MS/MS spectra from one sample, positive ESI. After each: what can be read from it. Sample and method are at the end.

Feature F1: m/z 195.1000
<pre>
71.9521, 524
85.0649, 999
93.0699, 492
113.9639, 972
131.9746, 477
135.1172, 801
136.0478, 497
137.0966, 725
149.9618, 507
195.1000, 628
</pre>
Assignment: Ion formula probably C9H16NaO3+. This ion alone may not settle the call. Elutes at 2.7 min.

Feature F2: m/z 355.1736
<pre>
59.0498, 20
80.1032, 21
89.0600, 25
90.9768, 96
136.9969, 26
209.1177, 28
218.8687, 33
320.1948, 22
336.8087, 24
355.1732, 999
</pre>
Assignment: Small ions: 89.0600 C4H9O2+, 59.0498 C3H7O+. Formula: undetermined. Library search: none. Elutes at 2.9 min.

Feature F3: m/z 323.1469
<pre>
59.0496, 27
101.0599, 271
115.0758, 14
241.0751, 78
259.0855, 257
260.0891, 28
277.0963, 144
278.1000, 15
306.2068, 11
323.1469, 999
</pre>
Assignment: The ion is C15H24NaO6+. This ion alone may not settle the call. Elutes at 3.1 min.

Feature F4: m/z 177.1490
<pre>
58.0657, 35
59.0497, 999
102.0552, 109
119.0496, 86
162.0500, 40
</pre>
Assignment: C9H21O3+; most likely C9H20O3 as [M+H]+. No structure assigned. Likely class: Organooxygen compounds. Elutes at 2.8 min.
Possible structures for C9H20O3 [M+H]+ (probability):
1-(1-propoxypropan-2-yloxy)propan-2-ol, CCCOCC(C)OCC(C)O 0.21
other 0.79
Peak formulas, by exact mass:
59.0497 C3H7O+

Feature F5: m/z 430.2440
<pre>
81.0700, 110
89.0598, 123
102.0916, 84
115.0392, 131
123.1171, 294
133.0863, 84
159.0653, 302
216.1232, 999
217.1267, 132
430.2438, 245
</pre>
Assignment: Likely COC(=O)CCC(=O)OCCN1C(C)(C)CC(OC(=O)CCC(=O)OC)CC1(C)C (C21H35NO8, [M+H]+). Likely class: Carboxylic acids and derivatives. Elutes at 2.6 min.
Possible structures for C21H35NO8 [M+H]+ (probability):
COC(=O)CCC(=O)OCCN1C(C)(C)CC(OC(=O)CCC(=O)OC)CC1(C)C 0.77
other 0.23
Peak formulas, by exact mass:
430.2438 C21H36NO8+ (precursor)
216.1232 C10H18NO4+
159.0653 C7H11O4+ from *CCOC(=O)CCC(=O)OC
133.0863 C6H13O3+
123.1171 C9H15+
115.0392 C5H7O3+ from *C(=O)CCC(=O)OC
102.0916 C5H12NO+
89.0598 C4H9O2+ from *CCC(=O)OC
81.0700 C6H9+

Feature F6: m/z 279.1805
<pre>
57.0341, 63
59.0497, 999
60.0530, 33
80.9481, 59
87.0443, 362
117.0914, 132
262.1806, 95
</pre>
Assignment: C13H27O6+; most likely C13H26O6 as [M+H]+. No structure assigned. Elutes at 2.9 min.
Peak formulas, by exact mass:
117.0914 C6H13O2+
87.0443 C4H7O2+
59.0497 C3H7O+
57.0341 C3H5O+

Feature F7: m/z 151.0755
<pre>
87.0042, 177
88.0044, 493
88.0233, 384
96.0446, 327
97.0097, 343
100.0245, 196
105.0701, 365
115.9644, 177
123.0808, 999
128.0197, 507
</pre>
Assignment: Ion formula probably C9H11O2+. Some main peaks are unassigned, so the spectrum may be mixed. Elutes at 2.8 min.

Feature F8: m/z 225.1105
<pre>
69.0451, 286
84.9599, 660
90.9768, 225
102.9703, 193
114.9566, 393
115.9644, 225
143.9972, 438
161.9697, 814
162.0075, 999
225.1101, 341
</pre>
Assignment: Ion formula probably C10H18NaO4+. Some main peaks are unassigned, so the spectrum may be mixed. Elutes at 2.8 min.

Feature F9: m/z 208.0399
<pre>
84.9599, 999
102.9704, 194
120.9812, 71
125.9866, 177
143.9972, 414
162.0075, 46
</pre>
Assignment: Likely calcium adduct ion: CaC7H10N3O2+. Elutes at 2.6 min.

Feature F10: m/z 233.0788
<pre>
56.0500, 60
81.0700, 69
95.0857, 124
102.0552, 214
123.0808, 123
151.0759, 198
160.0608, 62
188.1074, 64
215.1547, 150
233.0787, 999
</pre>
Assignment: C11H14NaO4+; most likely C11H14O4 as [M+Na]+. No structure assigned. Elutes at 2.9 min.

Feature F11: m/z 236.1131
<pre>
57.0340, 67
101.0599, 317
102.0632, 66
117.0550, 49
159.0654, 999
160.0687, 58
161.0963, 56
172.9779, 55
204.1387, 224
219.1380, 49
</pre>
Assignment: Tentatively triacetin, CC(=O)OCC(COC(C)=O)OC(C)=O (C9H14O6, [M+NH4]+). Elutes at 2.6 min.
Possible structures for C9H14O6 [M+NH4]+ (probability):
triacetin, CC(=O)OCC(COC(C)=O)OC(C)=O 0.70
1,1-diacetyloxypropan-2-yl acetate, CC(=O)OC(C)C(OC(C)=O)OC(C)=O 0.10
(5-acetyloxy-1,4-dioxan-2-yl)methyl acetate, CC(=O)OCC1COC(OC(C)=O)CO1 0.05
other 0.15
Peak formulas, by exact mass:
159.0654 C7H11O4+ loss of C2H7NO2
117.0550 C5H9O3+
101.0599 C5H9O2+
57.0340 C3H5O+

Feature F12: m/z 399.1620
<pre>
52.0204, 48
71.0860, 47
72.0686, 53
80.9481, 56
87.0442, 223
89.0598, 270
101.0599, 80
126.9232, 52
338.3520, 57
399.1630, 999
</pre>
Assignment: Small ions: 101.0599 C5H9O2+, 89.0598 C4H9O2+, 87.0442 C4H7O2+, 71.0860 C5H11+. Ranked ion formulas (unconfirmed): C14H27N2O11+, score 0.09. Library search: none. Elutes at 2.5 min.

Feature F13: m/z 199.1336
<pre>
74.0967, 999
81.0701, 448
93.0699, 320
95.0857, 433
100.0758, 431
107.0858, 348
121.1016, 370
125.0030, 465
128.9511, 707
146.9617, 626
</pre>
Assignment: Ion formula probably C11H19O3+. This ion alone may not settle the call. Elutes at 2.6 min.

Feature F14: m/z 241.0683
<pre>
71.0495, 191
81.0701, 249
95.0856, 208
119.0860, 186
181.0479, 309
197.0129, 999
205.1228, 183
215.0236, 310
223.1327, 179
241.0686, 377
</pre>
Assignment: Ion formula probably C9H14NaO6+. This scan alone may not settle the call. Elutes at 2.5 min.

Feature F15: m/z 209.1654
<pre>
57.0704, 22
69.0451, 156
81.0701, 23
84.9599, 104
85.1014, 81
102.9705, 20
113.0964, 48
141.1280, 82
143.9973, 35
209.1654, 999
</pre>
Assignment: Tentatively 1-imidazol-1-ylnonan-3-one, CCCCCCC(=O)CCn1ccnc1 (C12H20N2O, [M+H]+). Elutes at 2.9 min.
Possible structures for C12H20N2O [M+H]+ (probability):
1-imidazol-1-ylnonan-3-one, CCCCCCC(=O)CCn1ccnc1 0.54
other 0.46
Peak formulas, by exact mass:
209.1654 C12H21N2O+ (precursor)
141.1280 C9H17O+ loss of C3H4N2
113.0964 C7H13O+ loss of C5H8N2
85.1014 C6H13+
81.0701 C6H9+
69.0451 C3H5N2+
57.0704 C4H9+

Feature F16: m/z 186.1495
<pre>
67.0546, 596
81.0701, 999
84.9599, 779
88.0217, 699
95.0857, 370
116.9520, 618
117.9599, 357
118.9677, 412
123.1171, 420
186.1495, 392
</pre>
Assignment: Ion formula probably C10H20NO2+. The call may need more than this one scan. Elutes at 2.8 min.
Peak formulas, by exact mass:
186.1495 C10H20NO2+ (precursor)
123.1171 C9H15+ loss of CH5NO2
95.0857 C7H11+ loss of C3H9NO2
81.0701 C6H9+
67.0546 C5H7+

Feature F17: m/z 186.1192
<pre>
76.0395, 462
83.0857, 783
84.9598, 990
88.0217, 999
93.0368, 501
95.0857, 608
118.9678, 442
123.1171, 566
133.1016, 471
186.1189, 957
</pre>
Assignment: Small ions: 123.1171 C9H15+. Formula: undetermined. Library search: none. Elutes at 2.5 min.

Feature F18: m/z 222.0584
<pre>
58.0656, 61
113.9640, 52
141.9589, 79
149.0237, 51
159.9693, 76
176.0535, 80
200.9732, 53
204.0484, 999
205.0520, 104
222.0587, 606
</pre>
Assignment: C11H12NO2S+; most likely C11H11NO2S as [M+H]+. No structure assigned. Elutes at 2.9 min.
Peak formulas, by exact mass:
222.0587 C11H12NO2S+ (precursor)
204.0484 C11H10NOS+ loss of H2O
176.0535 C10H10NS+ loss of CH2O2
113.9640 C3NO2S+
58.0656 C3H8N+

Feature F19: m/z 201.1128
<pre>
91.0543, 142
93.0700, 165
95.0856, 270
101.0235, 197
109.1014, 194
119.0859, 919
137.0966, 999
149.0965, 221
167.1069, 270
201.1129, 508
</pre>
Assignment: C10H17O4+; most likely C10H16O4 as [M+H]+. No structure assigned. Elutes at 2.5 min.
Peak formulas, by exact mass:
201.1129 C10H17O4+ (precursor)
137.0966 C9H13O+ loss of CH2O2 + H2O
119.0859 C9H11+ loss of CH6O4
109.1014 C8H13+ loss of C2H4O4
101.0235 C4H5O3+
95.0856 C7H11+
93.0700 C7H9+
91.0543 C7H7+

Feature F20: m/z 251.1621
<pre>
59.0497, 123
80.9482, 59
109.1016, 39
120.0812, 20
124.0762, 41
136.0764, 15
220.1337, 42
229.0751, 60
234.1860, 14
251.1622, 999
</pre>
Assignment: Small ions: 109.1016 C8H13+, 59.0497 C3H7O+. Formula: undetermined. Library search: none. Elutes at 2.9 min.

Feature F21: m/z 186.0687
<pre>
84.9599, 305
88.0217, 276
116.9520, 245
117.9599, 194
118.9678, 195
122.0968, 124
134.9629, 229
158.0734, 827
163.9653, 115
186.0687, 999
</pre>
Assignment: Precursor loses CO to 158.0734. Small ions: 122.0968 C8H12N+. Formula: undetermined. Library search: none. Elutes at 3.0 min.

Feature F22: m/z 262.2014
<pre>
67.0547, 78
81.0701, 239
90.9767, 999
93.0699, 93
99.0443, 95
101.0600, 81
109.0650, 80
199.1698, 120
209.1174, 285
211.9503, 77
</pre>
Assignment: Small ions: 101.0600 C5H9O2+. Formula: undetermined. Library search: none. Elutes at 2.7 min.

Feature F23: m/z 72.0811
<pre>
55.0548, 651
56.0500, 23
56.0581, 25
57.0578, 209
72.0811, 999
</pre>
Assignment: Ion formula probably C4H10N+. Elutes at 3.1 min.
Peak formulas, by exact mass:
72.0811 C4H10N+ (precursor)
55.0548 C4H7+ loss of NH3

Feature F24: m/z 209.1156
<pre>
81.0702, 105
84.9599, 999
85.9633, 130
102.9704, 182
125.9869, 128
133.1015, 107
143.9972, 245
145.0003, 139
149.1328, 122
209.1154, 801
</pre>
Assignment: Ion formula probably C10H18NaO3+. Some main peaks are unassigned, so the spectrum may be mixed. Elutes at 3.1 min.

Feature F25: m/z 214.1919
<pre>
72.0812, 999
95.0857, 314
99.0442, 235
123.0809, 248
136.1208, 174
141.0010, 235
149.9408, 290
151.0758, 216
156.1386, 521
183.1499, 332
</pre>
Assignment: Precursor loses CH5N to 183.1499. Small ions: 156.1386 C9H18NO+, 95.0857 C7H11+, 72.0812 C4H10N+. Formula: undetermined. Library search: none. Elutes at 2.8 min.

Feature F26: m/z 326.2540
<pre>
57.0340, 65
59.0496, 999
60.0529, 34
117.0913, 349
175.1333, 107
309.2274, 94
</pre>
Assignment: Likely PPG (5), CC(O)COC(C)COC(C)COC(C)COC(C)CO (C15H32O6, [M+NH4]+). Likely class: Organooxygen compounds. Elutes at 2.8 min.
Possible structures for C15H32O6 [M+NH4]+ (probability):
PPG (5), CC(O)COC(C)COC(C)COC(C)COC(C)CO 0.71
OCCCOCCCOCCCOCCCOCCCO 0.09
CC(O)COCC(C)OC(C)COCC(C)OC(C)CO 0.03
other 0.17
Peak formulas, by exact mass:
309.2274 C15H33O6+ loss of NH3
175.1333 C9H19O3+
117.0913 C6H13O2+
59.0496 C3H7O+
57.0340 C3H5O+

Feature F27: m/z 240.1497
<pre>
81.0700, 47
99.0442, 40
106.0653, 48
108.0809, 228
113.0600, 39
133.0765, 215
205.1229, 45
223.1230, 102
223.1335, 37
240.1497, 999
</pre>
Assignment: Tentatively Ditolylguanidine, Cc1ccccc1N=C(N)Nc1ccccc1C (C15H17N3, [M+H]+). Likely class: Benzene and substituted derivatives. Elutes at 2.7 min.
Possible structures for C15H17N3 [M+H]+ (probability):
Ditolylguanidine, Cc1ccccc1N=C(N)Nc1ccccc1C 0.58
other 0.42
Peak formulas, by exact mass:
240.1497 C15H18N3+ (precursor)
223.1230 C15H15N2+ loss of NH3
133.0765 C8H9N2+
108.0809 C7H10N+
106.0653 C7H8N+
81.0700 C6H9+

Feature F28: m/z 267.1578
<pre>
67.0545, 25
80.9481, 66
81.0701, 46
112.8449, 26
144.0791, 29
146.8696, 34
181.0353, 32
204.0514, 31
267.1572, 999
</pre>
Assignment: Ion formula probably C13H24NaO4+. This scan alone may not settle the call. Elutes at 2.5 min.

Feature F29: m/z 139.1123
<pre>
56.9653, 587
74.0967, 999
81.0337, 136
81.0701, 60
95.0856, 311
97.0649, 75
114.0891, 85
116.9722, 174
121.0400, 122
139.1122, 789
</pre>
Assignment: Ion formula probably C9H15O+. Some main peaks are unassigned, so the spectrum may be mixed. Elutes at 2.6 min.

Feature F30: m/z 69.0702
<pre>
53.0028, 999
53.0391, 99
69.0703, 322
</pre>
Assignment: Ion formula probably C5H9+. Elutes at 3.0 min.

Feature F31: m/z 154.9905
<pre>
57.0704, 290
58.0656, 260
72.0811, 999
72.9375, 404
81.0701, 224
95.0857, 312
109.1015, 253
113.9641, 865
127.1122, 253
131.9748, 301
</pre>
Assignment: Likely iron adduct ion: FeC4H7N2O+. Elutes at 3.1 min.

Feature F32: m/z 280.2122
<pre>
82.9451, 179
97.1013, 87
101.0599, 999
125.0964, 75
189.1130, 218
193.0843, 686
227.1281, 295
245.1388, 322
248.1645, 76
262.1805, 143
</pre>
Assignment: Ion formula probably C13H30NO5+. Some main peaks are unassigned, so the spectrum may be mixed. Elutes at 2.6 min.

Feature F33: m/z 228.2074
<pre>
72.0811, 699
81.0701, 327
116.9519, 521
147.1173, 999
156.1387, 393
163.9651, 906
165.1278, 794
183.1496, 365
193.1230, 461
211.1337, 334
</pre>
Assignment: Ion formula probably C12H26N3O+. The call may need more than this one scan. Some main peaks are unassigned, so the spectrum may be mixed. Elutes at 3.0 min.

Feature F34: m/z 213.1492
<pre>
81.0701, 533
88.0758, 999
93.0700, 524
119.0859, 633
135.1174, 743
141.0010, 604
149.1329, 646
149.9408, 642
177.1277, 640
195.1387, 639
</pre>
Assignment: The ion is C12H21O3+. Elutes at 2.8 min.
Peak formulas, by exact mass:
195.1387 C12H19O2+ loss of H2O
177.1277 C12H17O+ loss of 2 H2O
149.1329 C11H17+ loss of CH2O2 + H2O
135.1174 C10H15+ loss of C2H6O3
119.0859 C9H11+ loss of C3H10O3
93.0700 C7H9+
81.0701 C6H9+

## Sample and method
Organism or sample type: Mus musculus
Mass spectrometer: Q Exactive
Material: blood plasma
Time: 10 weeks
Title: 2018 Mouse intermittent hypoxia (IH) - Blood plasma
